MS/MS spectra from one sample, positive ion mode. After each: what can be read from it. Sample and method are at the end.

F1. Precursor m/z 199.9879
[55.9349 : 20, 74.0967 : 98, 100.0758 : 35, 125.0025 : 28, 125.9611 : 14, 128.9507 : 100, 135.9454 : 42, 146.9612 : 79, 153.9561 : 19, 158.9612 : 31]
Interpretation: Reads as inorganic or metal-containing ion. RT 256 s.

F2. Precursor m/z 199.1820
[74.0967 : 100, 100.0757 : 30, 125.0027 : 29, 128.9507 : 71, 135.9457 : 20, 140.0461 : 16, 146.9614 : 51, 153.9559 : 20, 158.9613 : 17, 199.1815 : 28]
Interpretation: Fragments with one fitting formula: 74.0967 C4H12N+. RT 260 s.

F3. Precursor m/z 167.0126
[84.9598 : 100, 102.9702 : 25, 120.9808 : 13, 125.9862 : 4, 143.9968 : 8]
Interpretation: Reads as inorganic or metal-containing ion. RT 244 s.

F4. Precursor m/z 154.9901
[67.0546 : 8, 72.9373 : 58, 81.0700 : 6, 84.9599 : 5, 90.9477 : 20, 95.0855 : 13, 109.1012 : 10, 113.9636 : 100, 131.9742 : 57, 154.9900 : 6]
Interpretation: Reads as inorganic or metal-containing ion. RT 265 s.

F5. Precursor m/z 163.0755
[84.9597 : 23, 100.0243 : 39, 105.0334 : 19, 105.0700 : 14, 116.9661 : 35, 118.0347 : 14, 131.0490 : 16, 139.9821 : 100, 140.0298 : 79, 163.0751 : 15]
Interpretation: Ion formula probably C10H11O2+. Much of the strong signal is not assigned to this ion. RT 253 s.

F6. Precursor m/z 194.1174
[58.0656 : 13 (C3H8N+), 89.0597 : 4, 93.0698 : 2, 105.0698 : 3 (C8H9+ (loss of C3H7NO2)), 107.0490 : 3 (C7H7O+ (loss of C4H9NO)), 109.9584 : 2, 111.9682 : 3, 133.0649 : 5 (C9H9O+ (loss of C2H7NO)), 135.0440 : 59 (C8H7O2+ (loss of C3H9N)), 194.1175 : 100 (precursor)]
Interpretation: Tentatively (4-carboxyphenyl)methyl-trimethylazanium, C[N+](C)(C)Cc1ccc(C(=O)O)cc1 (C11H16NO2, [M]+). RT 259 s.
Candidates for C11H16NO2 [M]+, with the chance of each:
  (4-carboxyphenyl)methyl-trimethylazanium, C[N+](C)(C)Cc1ccc(C(=O)O)cc1, p=55%
  (3-carboxyphenyl)methyl-trimethylazanium, C[N+](C)(C)Cc1cccc(C(=O)O)c1, p=6%
  not listed, p=39%

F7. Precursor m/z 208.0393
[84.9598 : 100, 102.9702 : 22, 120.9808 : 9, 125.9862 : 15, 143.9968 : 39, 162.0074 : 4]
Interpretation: Reads as calcium adduct ion (CaC7H10N3O2+). RT 237 s.

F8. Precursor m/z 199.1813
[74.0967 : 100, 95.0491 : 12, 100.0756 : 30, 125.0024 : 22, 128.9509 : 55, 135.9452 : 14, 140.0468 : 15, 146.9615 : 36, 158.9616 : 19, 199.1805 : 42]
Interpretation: Ion formula probably C11H23N2O+. The call may need more than this one scan. RT 278 s.

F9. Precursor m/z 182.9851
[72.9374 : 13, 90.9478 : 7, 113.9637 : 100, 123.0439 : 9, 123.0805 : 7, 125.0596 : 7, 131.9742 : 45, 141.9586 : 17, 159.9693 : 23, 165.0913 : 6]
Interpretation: Reads as iron adduct ion (FeC5H7N2O2+). A better scan would help confirm this. RT 236 s.

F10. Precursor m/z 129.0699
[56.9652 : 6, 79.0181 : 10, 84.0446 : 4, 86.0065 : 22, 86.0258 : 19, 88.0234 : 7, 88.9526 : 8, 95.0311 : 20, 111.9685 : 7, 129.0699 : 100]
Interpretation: Ion formula probably C10H9+. RT 257 s.

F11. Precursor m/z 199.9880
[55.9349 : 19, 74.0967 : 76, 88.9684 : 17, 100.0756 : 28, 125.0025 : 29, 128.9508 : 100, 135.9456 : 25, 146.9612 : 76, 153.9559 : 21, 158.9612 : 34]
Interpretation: Reads as inorganic or metal-containing ion. RT 244 s.

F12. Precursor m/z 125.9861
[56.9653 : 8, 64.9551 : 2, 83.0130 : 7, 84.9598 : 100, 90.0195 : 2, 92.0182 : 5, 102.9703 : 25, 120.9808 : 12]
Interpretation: Reads as calcium adduct ion (CaC3H4NO2+). RT 264 s.

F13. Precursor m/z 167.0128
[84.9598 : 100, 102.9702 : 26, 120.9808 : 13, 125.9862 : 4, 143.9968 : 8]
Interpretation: Reads as inorganic or metal-containing ion. RT 255 s.

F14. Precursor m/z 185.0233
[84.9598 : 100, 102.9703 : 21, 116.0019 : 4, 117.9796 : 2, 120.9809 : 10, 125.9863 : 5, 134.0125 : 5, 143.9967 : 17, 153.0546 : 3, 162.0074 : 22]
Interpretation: Reads as calcium adduct ion (CaC5H9N2O3+). RT 258 s.

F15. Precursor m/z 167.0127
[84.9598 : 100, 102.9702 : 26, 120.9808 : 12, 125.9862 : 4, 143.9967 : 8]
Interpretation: Reads as inorganic or metal-containing ion. RT 276 s.

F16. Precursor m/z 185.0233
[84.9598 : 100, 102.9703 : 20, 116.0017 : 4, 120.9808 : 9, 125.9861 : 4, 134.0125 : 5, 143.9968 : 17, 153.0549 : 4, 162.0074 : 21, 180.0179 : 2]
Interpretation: Reads as calcium adduct ion (CaC5H9N2O3+). RT 268 s.

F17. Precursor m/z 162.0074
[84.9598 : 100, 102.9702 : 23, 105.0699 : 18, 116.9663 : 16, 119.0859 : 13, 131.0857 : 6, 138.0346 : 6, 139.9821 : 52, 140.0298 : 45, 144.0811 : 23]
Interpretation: Reads as inorganic or metal-containing ion. RT 249 s.

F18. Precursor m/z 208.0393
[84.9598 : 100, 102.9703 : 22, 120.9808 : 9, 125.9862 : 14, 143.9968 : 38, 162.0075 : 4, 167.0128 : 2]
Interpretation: Reads as calcium adduct ion (CaC7H10N3O2+). RT 247 s.

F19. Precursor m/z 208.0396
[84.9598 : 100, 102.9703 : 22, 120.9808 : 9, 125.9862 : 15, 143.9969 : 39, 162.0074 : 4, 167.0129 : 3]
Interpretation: Reads as calcium adduct ion (CaC7H10N3O2+). RT 279 s.

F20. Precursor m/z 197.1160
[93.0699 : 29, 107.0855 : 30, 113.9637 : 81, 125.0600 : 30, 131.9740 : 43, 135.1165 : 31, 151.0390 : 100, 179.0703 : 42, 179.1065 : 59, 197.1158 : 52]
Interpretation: Ion formula probably C11H17O3+. RT 250 s.

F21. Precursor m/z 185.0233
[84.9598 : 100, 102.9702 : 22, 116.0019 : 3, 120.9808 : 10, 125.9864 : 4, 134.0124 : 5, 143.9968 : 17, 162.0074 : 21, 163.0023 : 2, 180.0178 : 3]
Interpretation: Reads as calcium adduct ion (CaC5H9N2O3+). RT 237 s.

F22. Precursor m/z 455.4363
[105.0404 : 4, 123.9018 : 5, 282.9473 : 5, 384.3630 : 20 (C27H46N+ (loss of C4H9N)), 436.8919 : 5, 438.4106 : 19 (C31H52N+ (loss of NH3)), 455.4361 : 100 (precursor)]
Interpretation: Ion formula probably C31H55N2+. RT 281 s.

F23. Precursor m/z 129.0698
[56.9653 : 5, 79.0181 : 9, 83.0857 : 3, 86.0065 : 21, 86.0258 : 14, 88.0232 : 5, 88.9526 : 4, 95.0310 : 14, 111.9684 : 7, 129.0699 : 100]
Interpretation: Ion formula probably C10H9+. RT 279 s.

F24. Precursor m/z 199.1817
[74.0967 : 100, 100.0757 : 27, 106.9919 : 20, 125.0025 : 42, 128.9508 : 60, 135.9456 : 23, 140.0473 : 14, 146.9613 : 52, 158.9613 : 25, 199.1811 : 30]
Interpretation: Ion formula probably C11H23N2O+. A better scan would help confirm this. Much of the strong signal is not assigned to this ion. RT 232 s.

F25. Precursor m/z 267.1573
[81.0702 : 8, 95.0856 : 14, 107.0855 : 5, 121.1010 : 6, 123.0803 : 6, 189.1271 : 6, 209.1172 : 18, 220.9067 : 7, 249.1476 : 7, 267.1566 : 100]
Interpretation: Precursor loses H2O to 249.1476. Tentative formulas, best first: C15H23O4+ 0.71. Under C15H23O4+: assigned ions: 249.1476 C15H21O3+, 209.1172 C12H17O3+, 189.1271 C13H17O+, 123.0803 C8H11O+, 121.1010 C9H13+, 107.0855 C8H11+, 95.0856 C7H11+, 81.0702 C6H9+. RT 261 s.

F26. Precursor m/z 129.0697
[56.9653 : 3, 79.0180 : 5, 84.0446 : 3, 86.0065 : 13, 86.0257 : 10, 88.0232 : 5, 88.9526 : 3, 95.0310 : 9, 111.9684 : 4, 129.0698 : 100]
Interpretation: Ion formula probably C10H9+. RT 246 s.

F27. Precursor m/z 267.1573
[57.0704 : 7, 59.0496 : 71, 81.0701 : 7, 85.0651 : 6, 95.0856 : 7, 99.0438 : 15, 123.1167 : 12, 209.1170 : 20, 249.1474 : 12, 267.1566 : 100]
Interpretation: Precursor loses H2O to 249.1474. Fragments with one fitting formula: 123.1167 C9H15+, 95.0856 C7H11+, 85.0651 C5H9O+, 81.0701 C6H9+, 59.0496 C3H7O+, 57.0704 C4H9+. Tentative formulas, best first: C13H24NaO4+ 0.11. RT 240 s.

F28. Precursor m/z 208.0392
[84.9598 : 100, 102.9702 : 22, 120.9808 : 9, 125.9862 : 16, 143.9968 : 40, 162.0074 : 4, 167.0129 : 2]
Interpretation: Reads as calcium adduct ion (CaC7H10N3O2+). RT 257 s.

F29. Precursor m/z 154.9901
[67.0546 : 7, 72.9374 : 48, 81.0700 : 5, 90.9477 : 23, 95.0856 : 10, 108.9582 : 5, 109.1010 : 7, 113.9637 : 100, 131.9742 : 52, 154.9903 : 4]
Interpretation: Reads as inorganic or metal-containing ion. RT 240 s.

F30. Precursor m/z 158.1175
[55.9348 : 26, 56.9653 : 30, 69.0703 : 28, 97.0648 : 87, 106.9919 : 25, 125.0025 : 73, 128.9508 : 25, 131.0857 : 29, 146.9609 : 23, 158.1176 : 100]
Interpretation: Composition C8H16NO2+; not identified further. A better scan would help confirm this. RT 257 s.

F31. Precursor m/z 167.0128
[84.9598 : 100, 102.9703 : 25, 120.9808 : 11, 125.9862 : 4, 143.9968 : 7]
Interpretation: Reads as calcium adduct ion (CaC5H7N2O2+). RT 234 s.

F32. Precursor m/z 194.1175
[58.0656 : 13 (C3H8N+), 89.0596 : 5, 105.0699 : 2 (C8H9+ (loss of C3H7NO2)), 107.0490 : 3 (C7H7O+ (loss of C4H9NO)), 111.9684 : 1, 130.0169 : 1, 133.0649 : 3 (C9H9O+ (loss of C2H7NO)), 135.0441 : 50 (C8H7O2+ (loss of C3H9N)), 135.0799 : 2 (C9H11O+ (loss of C2H5NO)), 194.1176 : 100 (precursor)]
Interpretation: Tentatively (4-carboxyphenyl)methyl-trimethylazanium, C[N+](C)(C)Cc1ccc(C(=O)O)cc1 (C11H16NO2, [M]+). RT 282 s.
Candidates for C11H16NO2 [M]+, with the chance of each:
  (4-carboxyphenyl)methyl-trimethylazanium, C[N+](C)(C)Cc1ccc(C(=O)O)cc1, p=55%
  (3-carboxyphenyl)methyl-trimethylazanium, C[N+](C)(C)Cc1cccc(C(=O)O)c1, p=6%
  not listed, p=39%

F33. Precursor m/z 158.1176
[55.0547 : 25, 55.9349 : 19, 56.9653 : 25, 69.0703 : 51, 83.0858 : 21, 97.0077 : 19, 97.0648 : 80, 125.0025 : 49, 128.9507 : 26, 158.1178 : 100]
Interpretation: Composition C8H16NO2+; not identified further. A better scan would help confirm this. RT 268 s.

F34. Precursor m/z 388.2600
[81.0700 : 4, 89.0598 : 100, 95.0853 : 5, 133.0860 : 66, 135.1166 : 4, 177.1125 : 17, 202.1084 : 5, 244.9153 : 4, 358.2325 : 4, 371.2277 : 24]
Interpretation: Fragments with one fitting formula: 95.0853 C7H11+, 89.0598 C4H9O2+. Often a marker: 89.0598 (polyethylene glycol unit); isomers are possible. Tentative formulas, best first: C20H39NO4P+ 0.15. RT 231 s.

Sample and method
Instrument: Q Exactive
Run type: blank
Method: C18 positive ESI, Q Exactive
Title: Amerindians UrbanizationGradient
Keywords: feces, urine, skin, urban
MassIVE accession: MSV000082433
